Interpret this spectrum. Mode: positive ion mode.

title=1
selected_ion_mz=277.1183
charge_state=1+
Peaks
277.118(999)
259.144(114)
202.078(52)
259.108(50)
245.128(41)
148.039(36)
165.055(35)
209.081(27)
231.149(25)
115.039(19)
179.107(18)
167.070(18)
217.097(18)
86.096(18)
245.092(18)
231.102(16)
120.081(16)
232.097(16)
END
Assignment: Tentative composition C14H17N2O4+. Estimated probability 0.82. RT = 165 s.
Annotated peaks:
- 86.096 C5H12N+
- 115.039 C5H7O3+
- 120.081 C8H10N+
- 148.039 C8H6NO2+
- 165.055 C9H9O3+
- 167.070 C9H11O3+
- 179.107 C11H15O2+ (C3H2N2O2 lost)
- 209.081 C11H13O4+ (C3H4N2 lost)
- 217.097 C12H13N2O2+ (C2H4O2 lost)
- 232.097 C13H14NO3+ (CH3NO lost)
- 245.092 C13H13N2O3+ (CH4O lost)
- 259.108 C14H15N2O3+ (H2O lost)
- 277.118 precursor

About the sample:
Source given for the study: environmental samples
Preparation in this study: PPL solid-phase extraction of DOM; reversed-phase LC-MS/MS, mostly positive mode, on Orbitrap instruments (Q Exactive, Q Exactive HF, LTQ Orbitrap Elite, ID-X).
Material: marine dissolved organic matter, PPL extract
Method: laboratory 19
Extract: PPL solid-phase extraction
Dataset: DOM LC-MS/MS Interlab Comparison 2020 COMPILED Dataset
